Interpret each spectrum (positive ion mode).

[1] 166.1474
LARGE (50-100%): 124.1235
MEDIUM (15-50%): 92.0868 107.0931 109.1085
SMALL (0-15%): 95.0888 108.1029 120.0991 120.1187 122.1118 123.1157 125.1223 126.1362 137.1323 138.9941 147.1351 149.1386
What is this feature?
By mass alone: 137.1323 C10H17+. No formula scored well. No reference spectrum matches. Observed at 11.0 min.

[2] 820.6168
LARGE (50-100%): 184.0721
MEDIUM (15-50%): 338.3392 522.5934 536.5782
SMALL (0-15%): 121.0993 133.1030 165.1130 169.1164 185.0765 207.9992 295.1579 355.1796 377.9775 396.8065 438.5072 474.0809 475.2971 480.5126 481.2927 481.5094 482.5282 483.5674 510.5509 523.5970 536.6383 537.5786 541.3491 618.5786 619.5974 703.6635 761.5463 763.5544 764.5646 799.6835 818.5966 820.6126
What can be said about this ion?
A weak lead: PC O-40:6, C48H86NO7P, [M+H]+. Observed at 9.7 min.
Fragment ions: 165.1130 C7H17O4+; 184.0721 C5H15NO4P+; 207.9992 C5H7NO6P+; 338.3392 C22H44NO+; 475.2971 C28H44O4P+; 480.5126 C32H66NO+; 482.5282 C32H68NO+; 522.5934 C36H76N+; 536.5782 C36H74NO+; 618.5786 C40H76NO3+; 703.6635 C46H87O4+; 761.5463 C45H78O7P+ (C3H9N lost); 820.6126 precursor

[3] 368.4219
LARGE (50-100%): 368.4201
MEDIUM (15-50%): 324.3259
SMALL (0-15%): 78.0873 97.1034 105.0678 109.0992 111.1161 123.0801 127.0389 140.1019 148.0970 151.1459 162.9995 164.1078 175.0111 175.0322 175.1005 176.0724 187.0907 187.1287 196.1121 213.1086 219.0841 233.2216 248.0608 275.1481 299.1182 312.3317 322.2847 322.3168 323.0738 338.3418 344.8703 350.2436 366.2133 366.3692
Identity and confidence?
By mass alone: 164.1078 C10H14NO+, 148.0970 C6H14NO3+, 111.1161 C8H15+. No formula scored well. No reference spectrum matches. Observed at 10.3 min.

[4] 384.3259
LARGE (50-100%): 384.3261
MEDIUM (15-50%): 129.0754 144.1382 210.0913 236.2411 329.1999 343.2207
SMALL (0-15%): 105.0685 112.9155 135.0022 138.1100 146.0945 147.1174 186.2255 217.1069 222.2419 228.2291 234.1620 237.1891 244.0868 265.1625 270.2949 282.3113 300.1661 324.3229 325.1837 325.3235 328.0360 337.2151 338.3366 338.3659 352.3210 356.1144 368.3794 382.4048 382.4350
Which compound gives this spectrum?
Ion formula probably C26H42NO+. Some main peaks are unassigned, so the spectrum may be mixed. Observed at 10.5 min.

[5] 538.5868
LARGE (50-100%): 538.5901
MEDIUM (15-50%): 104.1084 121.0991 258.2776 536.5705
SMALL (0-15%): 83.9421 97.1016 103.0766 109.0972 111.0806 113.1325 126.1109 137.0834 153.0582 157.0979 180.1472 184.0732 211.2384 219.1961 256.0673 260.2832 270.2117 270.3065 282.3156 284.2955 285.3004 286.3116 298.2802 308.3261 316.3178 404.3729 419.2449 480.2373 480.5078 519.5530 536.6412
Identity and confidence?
By mass alone: 113.1325 C8H17+, 97.1016 C7H13+. No formula scored well. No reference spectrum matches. Observed at 8.2 min.

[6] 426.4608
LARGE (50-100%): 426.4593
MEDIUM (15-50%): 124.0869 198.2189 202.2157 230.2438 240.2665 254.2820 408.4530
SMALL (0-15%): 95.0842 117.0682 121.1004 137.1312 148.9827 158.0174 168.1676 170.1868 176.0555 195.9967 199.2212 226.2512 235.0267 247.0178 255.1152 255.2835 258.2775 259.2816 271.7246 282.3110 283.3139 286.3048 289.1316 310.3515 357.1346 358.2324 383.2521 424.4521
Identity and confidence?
By mass alone: 121.1004 C9H13+. No formula scored well. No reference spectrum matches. Observed at 12.8 min.

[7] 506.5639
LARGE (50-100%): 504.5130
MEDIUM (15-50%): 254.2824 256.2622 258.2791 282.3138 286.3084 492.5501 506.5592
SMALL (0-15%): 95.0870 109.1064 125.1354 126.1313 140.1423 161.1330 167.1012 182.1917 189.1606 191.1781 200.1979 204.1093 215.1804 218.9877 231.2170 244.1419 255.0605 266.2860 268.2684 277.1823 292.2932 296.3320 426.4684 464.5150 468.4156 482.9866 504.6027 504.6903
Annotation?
Neutral losses: C3H6 to 464.5150. By mass alone: 161.1330 C12H17+, 140.1423 C9H18N+. No formula scored well. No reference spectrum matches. Observed at 11.7 min.

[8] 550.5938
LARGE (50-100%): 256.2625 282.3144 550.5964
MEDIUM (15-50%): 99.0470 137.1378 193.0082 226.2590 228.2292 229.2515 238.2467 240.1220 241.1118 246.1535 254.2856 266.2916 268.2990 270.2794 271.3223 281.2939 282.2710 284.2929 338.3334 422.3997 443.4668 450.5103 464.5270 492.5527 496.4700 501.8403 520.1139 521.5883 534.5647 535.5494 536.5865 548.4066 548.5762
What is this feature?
Tentative formulas, best first: C37H76NO+ 0.63. Top candidate: [M+H]+ of C37H75NO. If C37H76NO+: fragments: 492.5527 C34H70N+, 284.2929 C18H38NO+, 282.3144 C19H40N+, 270.2794 C17H36NO+, 268.2990 C18H38N+, 256.2625 C16H34NO+, 254.2856 C17H36N+, 229.2515 C15H33O+. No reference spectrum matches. Observed at 10.6 min.

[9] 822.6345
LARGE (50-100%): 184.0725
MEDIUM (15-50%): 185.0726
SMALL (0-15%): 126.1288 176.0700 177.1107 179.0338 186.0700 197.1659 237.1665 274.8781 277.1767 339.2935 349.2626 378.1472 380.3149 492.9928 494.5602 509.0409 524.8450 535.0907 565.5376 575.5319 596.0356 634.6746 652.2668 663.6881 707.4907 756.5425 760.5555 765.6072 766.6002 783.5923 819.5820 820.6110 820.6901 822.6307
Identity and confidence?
A weak lead: PC O-40:5, C48H88NO7P, [M+H]+. Observed at 7.5 min.
Fragment ions: 176.0700 C10H10NO2+; 179.0338 C9H7O4+; 184.0725 C5H15NO4P+; 380.3149 C23H42NO3+; 822.6307 precursor

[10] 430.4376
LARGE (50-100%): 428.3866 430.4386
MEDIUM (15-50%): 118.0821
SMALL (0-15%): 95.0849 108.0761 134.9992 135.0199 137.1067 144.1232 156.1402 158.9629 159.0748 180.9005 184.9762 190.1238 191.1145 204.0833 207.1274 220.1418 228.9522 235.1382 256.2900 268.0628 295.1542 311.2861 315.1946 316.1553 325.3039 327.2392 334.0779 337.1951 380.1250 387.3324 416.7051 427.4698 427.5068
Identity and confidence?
By mass alone: 144.1232 C5H14N5+, 137.1067 C8H13N2+, 95.0849 C7H11+. No formula scored well. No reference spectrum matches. Observed at 11.4 min.

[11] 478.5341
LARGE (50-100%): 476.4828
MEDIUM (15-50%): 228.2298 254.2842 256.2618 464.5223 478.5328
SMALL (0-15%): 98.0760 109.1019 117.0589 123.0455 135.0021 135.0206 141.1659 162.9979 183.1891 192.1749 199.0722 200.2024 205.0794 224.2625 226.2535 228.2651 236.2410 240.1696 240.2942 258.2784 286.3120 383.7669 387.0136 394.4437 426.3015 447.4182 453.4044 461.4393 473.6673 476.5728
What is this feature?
By mass alone: 109.1019 C8H13+. No formula scored well. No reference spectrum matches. Observed at 10.8 min.

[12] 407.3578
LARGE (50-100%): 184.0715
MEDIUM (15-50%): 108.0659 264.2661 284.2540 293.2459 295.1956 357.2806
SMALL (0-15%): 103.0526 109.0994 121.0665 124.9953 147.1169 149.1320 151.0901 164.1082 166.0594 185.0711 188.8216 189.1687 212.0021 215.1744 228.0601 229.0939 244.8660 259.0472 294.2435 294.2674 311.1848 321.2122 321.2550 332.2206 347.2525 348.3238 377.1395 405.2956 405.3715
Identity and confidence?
By mass alone: 149.1320 C11H17+, 147.1169 C11H15+, 108.0659 C3H10NO3+. No formula scored well. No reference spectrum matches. Observed at 7.1 min.

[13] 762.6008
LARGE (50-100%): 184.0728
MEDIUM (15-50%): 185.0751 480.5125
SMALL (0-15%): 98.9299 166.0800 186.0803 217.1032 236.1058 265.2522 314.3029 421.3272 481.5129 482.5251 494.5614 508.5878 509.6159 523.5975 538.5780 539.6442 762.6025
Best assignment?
Ion C42H85NO8P+, likely [M+H]+ of C42H84NO8P; structure open. Class: Glycerophospholipids. Observed at 9.6 min.
Fragment ions: 184.0728 C5H15NO4P+; 480.5125 C32H66NO+; 762.6025 precursor

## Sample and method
Organism listed for the study: Pseudomonas aeruginosa group
Mass spectrometer: maXis
Material: sputum (uncultured)
Title: WinCF pH Experiments
Tags: cystic fibrosis
